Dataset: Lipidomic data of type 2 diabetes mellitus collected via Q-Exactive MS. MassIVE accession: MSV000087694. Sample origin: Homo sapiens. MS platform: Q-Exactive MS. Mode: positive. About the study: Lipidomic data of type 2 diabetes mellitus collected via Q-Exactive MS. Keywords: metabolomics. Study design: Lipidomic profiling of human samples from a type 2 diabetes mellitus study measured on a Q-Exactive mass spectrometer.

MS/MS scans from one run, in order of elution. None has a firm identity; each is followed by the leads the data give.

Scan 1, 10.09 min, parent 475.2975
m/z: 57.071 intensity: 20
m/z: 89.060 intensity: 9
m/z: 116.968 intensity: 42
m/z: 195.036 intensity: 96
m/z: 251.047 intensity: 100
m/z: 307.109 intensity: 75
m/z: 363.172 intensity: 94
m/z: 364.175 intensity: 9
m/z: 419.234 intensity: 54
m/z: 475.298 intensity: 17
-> C28H44O4P+; most likely C28H43O4P as [M+H]+. No structure assigned.

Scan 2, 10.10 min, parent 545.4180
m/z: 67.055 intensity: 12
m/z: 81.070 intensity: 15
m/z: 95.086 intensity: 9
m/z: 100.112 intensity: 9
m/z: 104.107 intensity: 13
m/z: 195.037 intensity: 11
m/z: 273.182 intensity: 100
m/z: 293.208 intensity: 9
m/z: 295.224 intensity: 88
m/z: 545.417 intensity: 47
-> Small ions: 104.107 C5H14NO+, 100.112 C6H14N+, 95.086 C7H11+, 81.070 C6H9+, 67.055 C5H7+. Formula: undetermined. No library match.

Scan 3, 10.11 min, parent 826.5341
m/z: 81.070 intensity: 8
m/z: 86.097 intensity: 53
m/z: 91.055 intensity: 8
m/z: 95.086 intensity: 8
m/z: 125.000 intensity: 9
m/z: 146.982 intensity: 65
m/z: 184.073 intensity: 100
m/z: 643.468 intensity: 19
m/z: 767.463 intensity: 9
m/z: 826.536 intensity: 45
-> Best ion formula, uncertain: C46H78NNaO8P+.
Peak formulas, by exact mass: 81.070 = C6H9+; 86.097 = C5H12N+; 91.055 = C7H7+; 95.086 = C7H11+; 146.982 = C2H5NaO4P+; 767.463 = C43H69NaO8P+ (loss of C3H9N); 826.536 = precursor

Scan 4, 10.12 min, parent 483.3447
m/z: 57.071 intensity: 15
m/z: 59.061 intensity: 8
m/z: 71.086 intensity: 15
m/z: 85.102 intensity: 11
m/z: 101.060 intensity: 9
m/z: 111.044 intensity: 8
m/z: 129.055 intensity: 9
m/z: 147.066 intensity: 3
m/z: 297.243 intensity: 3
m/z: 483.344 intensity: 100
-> C29H48NaO4+; most likely C29H48O4 as [M+Na]+. No structure assigned. This ion alone may not settle the call.
Peak formulas, by exact mass: 57.071 = C4H9+; 71.086 = C5H11+; 85.102 = C6H13+; 101.060 = C5H9O2+; 111.044 = C6H7O2+; 129.055 = C6H9O3+; 147.066 = C6H11O4+; 297.243 = C18H33O3+; 483.344 = precursor

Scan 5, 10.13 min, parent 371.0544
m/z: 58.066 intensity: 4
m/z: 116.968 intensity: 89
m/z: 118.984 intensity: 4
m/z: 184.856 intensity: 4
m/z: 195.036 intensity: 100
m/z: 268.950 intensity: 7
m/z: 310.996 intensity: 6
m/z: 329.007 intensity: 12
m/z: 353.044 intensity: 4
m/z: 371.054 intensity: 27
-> Likely metal adduct ion.

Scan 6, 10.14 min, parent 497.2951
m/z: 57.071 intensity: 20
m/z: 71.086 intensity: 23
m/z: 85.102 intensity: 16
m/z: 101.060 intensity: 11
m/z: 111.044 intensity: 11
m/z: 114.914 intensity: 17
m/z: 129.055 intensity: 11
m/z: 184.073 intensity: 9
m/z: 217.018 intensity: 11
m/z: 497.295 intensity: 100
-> Small ions: 129.055 C6H9O3+, 111.044 C6H7O2+, 101.060 C5H9O2+, 85.102 C6H13+, 71.086 C5H11+. Formula: undetermined. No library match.

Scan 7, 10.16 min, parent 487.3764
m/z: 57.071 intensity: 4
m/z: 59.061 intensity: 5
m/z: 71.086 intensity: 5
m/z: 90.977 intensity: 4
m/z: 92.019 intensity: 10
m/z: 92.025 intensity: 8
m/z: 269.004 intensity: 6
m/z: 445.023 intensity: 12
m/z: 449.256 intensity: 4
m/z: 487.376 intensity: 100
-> Small ions: 92.025 C4H2N3+, 71.086 C5H11+. Formula: undetermined. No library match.

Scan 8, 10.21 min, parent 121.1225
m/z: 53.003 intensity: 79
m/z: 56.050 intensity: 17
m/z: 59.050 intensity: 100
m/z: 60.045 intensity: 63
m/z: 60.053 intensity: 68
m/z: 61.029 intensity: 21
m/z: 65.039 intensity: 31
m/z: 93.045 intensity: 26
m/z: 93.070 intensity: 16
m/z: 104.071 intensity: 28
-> Formula: undetermined. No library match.
